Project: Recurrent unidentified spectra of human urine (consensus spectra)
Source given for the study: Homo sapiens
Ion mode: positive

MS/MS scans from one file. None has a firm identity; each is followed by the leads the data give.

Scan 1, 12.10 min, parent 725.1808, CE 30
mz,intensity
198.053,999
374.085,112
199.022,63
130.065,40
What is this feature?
Ion formula probably C32H34N2NaO16+. A better scan would help confirm this.
Possible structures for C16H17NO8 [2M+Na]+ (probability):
  Indolylacetylglucuronide, O=C(Cc1c[nH]c2ccccc12)OC1OC(C(=O)O)C(O)C(O)C1O 0.26
  something else 0.74
Peak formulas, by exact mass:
  130.065 C9H8N+
  198.053 C10H9NNaO2+
  199.022 C6H8NaO6+
  374.085 C16H17NNaO8+

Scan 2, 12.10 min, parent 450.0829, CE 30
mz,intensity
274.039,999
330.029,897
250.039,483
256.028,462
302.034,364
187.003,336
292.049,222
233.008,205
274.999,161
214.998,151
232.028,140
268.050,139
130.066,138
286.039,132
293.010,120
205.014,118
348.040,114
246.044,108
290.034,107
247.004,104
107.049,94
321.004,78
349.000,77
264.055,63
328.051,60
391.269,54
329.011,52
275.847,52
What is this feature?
Precursor loses C8H13NO5 to 247.004. By mass alone: 130.066 C9H8N+, 107.049 C7H7O+. Tentative formulas, best first: C15H22N3O9P2+ 0.19.

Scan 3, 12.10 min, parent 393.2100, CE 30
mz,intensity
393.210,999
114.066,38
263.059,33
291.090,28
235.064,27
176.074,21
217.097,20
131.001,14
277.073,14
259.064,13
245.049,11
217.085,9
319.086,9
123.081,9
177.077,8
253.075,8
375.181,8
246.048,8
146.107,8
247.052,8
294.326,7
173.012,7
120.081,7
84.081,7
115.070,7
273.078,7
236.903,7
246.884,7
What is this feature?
By mass alone: 123.081 C8H11O+, 120.081 C8H10N+, 114.066 C4H8N3O+, 84.081 C5H10N+.

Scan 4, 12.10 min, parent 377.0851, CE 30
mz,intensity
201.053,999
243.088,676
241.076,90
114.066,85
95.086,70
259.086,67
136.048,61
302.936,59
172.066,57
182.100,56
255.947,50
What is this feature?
Precursor loses C6H8O6 to 201.053. By mass alone: 114.066 C4H8N3O+, 95.086 C7H11+. Tentative formulas, best first: C15H17N6O2S2+ 0.22.

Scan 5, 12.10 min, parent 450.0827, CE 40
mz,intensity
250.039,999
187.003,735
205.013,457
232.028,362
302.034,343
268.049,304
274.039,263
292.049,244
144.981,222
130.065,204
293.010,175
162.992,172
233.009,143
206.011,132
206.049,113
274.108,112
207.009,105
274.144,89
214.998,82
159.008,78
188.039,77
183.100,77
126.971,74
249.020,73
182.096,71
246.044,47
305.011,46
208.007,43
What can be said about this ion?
Reads as calcium adduct ion (CaC17H23O10Na+).

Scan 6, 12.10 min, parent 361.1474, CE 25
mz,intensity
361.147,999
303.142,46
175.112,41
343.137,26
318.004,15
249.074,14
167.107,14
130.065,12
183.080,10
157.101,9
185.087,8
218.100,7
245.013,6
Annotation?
Precursor loses H2O to 343.137. Tentative formulas, best first: C14H26NaO9+ 0.69; C20H25O4S+ 0.31. The first would be C14H26O9 as [M+Na]+. Assuming C14H26NaO9+: main product ions: 343.137 C14H24NaO8+, 303.142 C12H24NaO7+, 183.080 C13H11O+, 175.112 C12H15O+, 167.107 C10H15O2+, 157.101 C12H13+.

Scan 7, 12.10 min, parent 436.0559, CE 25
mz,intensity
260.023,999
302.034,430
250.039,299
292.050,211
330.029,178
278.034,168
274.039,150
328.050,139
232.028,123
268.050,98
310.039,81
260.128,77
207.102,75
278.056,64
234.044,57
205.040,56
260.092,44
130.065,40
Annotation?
Precursor loses C6H8O6 to 260.023.

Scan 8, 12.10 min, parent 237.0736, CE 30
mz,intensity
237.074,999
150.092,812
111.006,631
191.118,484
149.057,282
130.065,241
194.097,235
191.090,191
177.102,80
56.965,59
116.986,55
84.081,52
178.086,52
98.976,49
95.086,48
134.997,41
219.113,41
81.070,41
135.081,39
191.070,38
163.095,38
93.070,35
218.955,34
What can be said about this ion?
Composition C10H14NaO5+; not identified further. A better scan would help confirm this.
